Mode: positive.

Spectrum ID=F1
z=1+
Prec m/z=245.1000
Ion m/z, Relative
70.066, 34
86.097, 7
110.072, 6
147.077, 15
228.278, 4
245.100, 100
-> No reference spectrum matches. Formula: undetermined. Low-mass fragments fit 86.097 C5H12N+, 70.066 C4H8N+. Often a marker: 86.097 (leucine or isoleucine immonium), 70.066 (proline immonium); isomers are possible. Eluted at 1.1 min.

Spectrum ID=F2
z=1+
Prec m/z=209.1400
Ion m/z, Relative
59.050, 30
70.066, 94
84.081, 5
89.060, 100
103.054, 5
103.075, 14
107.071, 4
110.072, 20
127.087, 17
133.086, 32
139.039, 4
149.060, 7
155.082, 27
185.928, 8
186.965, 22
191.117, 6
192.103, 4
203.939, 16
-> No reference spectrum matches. Formula: undetermined. Low-mass fragments fit 127.087 C6H11N2O+, 110.072 C5H8N3+, 103.075 C5H11O2+, 89.060 C4H9O2+, 70.066 C4H8N+, 59.050 C3H7O+. Often a marker: 110.072 (histidine immonium), 89.060 (polyethylene glycol unit), 70.066 (proline immonium); isomers are possible. Eluted at 1.0 min.

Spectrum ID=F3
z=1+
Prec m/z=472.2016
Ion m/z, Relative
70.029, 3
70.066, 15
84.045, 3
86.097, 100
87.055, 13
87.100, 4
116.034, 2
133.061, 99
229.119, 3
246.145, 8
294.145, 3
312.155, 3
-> Ion formula probably C19H30N5O9+. Eluted at 1.0 min.
Ranked candidates for C19H29N5O9 [M+H]+: CC(C)CC(NC(=O)C(CC(=O)O)NC(=O)C1CCC(=O)N1)C(=O)NC(CC(N)=O)C(=O)O (in silico) (0.15) | other (0.85)
Annotated peaks: 246.145: C10H20N3O4+ | 133.061: C4H9N2O3+ | 87.055: C3H7N2O+ | 86.097: C5H12N+ | 70.066: C4H8N+

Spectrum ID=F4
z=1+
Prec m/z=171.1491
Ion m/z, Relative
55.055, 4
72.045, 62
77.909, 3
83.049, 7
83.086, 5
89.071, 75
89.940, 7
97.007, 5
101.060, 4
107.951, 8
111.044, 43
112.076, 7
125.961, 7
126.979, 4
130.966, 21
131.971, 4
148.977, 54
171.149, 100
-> Tentatively 3-Cyclohexyl-1,1-dimethylurea, CN(C)C(=O)NC1CCCCC1 (C9H18N2O, [M+H]+). Eluted at 1.0 min.
Ranked candidates for C9H18N2O [M+H]+: 3-Cyclohexyl-1,1-dimethylurea, CN(C)C(=O)NC1CCCCC1 (0.60) | N,N,4,4,6-pentamethyl-5,6-dihydro-1,3-oxazin-2-amine, CC1CC(C)(C)N=C(N(C)C)O1 (0.03) | other (0.37)
Annotated peaks: 171.149: C9H19N2O+ precursor | 112.076: C6H10NO+ (C3H9N lost) | 89.071: C3H9N2O+ (C6H10 lost) | 83.086: C6H11+ (C3H8N2O lost) | 83.049: C5H7O+ (C4H12N2 lost) | 72.045: C3H6NO+ (C6H13N lost) | 55.055: C4H7+ (C5H12N2O lost)

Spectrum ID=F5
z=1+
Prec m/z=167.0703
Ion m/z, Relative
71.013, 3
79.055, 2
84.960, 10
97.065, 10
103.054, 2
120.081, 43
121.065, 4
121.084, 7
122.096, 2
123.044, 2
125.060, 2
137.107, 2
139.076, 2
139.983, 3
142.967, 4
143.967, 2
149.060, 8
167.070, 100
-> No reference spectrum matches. Formula: undetermined. Losses from the precursor: H2O to 149.060. Low-mass fragments fit 123.044 C7H7O2+, 121.065 C8H9O+, 97.065 C6H9O+, 79.055 C6H7+, 71.013 C3H3O2+. Eluted at 1.0 min.

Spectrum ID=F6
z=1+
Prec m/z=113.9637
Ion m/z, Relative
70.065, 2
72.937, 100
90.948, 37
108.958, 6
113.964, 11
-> Likely iron adduct ion: FeC2H4NO+. Eluted at 1.2 min.

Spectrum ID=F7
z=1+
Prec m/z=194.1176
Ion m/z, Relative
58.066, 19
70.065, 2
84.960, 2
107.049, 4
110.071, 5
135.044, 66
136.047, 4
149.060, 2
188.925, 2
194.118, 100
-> Tentatively (4-carboxyphenyl)methyl-trimethylazanium, C[N+](C)(C)Cc1ccc(C(=O)O)cc1 (C11H16NO2, [M]+). Eluted at 1.2 min.
Ranked candidates for C11H16NO2 [M]+: (4-carboxyphenyl)methyl-trimethylazanium, C[N+](C)(C)Cc1ccc(C(=O)O)cc1 (0.56) | (3-carboxyphenyl)methyl-trimethylazanium, C[N+](C)(C)Cc1cccc(C(=O)O)c1 (0.06) | other (0.38)
Annotated peaks: 194.118: C11H16NO2+ precursor | 135.044: C8H7O2+ (C3H9N lost) | 107.049: C7H7O+ (C4H9NO lost) | 58.066: C3H8N+ (C8H8O2 lost)

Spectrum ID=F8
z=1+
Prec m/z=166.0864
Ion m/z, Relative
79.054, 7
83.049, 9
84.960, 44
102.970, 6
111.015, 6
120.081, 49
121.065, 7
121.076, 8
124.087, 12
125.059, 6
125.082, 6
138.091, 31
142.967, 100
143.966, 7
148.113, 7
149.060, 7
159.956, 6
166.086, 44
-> Ion formula C9H12NO2+; adduct and structure open. Eluted at 1.2 min.

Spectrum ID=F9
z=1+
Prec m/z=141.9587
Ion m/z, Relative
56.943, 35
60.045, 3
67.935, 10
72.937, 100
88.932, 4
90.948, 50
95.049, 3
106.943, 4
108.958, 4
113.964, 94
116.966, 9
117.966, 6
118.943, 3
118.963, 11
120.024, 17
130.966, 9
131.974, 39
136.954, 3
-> Likely inorganic or metal-containing ion. Eluted at 1.0 min.

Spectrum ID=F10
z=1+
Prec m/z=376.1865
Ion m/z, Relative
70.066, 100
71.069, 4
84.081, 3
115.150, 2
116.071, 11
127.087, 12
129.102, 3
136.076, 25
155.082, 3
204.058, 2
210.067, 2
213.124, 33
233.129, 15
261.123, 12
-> [M+H]+ of C19H25N3O5; probably Tyr-Pro-Pro, NC(Cc1ccc(O)cc1)C(=O)N1CCCC1C(=O)N1CCCC1C(=O)O or a near isomer. Eluted at 1.0 min.
Ranked candidates for C19H25N3O5 [M+H]+: Tyr-Pro-Pro, NC(Cc1ccc(O)cc1)C(=O)N1CCCC1C(=O)N1CCCC1C(=O)O (0.75) | other (0.25)
Annotated peaks: 261.123: C14H17N2O3+ (C5H9NO2 lost) | 233.129: C13H17N2O2+ (C6H9NO3 lost) | 213.124: C10H17N2O3+ (C9H9NO2 lost) | 136.076: C8H10NO+ | 127.087: C6H11N2O+ | 116.071: C5H10NO2+ | 70.066: C4H8N+

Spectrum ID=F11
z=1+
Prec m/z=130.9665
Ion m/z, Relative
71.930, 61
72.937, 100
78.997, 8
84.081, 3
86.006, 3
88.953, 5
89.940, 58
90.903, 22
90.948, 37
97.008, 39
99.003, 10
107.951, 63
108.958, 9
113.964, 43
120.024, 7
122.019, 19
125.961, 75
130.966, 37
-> Likely iron adduct ion: FeC2H5NO2+. Eluted at 1.2 min.

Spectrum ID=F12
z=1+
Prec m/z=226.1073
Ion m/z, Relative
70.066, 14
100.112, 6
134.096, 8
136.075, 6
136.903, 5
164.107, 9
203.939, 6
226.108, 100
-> Ion formula probably C11H16NO4+. Eluted at 1.2 min.
Annotated peaks: 226.108: C11H16NO4+ precursor | 164.107: C10H14NO+ (CH2O3 lost) | 136.075: C8H10NO+ (C3H6O3 lost) | 134.096: C9H12N+ (C2H4O4 lost) | 70.066: C4H8N+ (C7H8O4 lost)

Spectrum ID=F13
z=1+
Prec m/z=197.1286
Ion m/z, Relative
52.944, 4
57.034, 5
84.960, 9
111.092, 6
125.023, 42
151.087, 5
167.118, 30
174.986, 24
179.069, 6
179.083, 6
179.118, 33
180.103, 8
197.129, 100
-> Ion C10H17N2O2+, likely [M+H]+ of C10H16N2O2; structure open. Eluted at 1.1 min.
Annotated peaks: 197.129: C10H17N2O2+ precursor | 180.103: C10H14NO2+ (NH3 lost) | 179.118: C10H15N2O+ (H2O lost) | 167.118: C9H15N2O+ (CH2O lost) | 151.087: C8H11N2O+ (C2H6O lost) | 111.092: C6H11N2+ (C4H6O2 lost) | 57.034: C3H5O+ (C7H12N2O lost)

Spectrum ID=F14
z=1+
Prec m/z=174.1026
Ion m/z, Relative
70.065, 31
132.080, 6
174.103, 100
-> Ion C10H12N3+, likely [M+H]+ of C10H11N3; structure open. A better scan would help confirm this. Eluted at 1.2 min.
Ranked candidates for C10H11N3 [M+H]+: 2-[(E)-3-pyrrolidin-1-ylprop-2-enylidene]propanedinitrile, N#CC(C#N)=CC=CN1CCCC1 (0.11) | 5-methyl-2-pyridin-3-yl-4,5-dihydropyrimidine, CC1C=NC(c2cccnc2)=NC1 (0.05) | 3-(1,5-dimethylimidazol-2-yl)pyridine, Cc1cnc(-c2cccnc2)n1C (0.03) | other (0.81)
Annotated peaks: 174.103: C10H12N3+ precursor | 132.080: C9H10N+ (CH2N2 lost) | 70.065: C4H8N+ (C6H4N2 lost)

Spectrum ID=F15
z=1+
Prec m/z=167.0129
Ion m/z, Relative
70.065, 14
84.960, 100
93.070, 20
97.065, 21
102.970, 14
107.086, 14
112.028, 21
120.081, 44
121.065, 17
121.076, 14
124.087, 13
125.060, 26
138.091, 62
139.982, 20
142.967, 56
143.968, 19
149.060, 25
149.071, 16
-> Likely inorganic or metal-containing ion. A better scan would help confirm this. Eluted at 1.2 min.

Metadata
Organism: Homo sapiens
Acquired on: Q Exactive
Time: 12:00 h
Material: saliva
Extract: 80% methanol
Study: SEED - Saliva Dataset
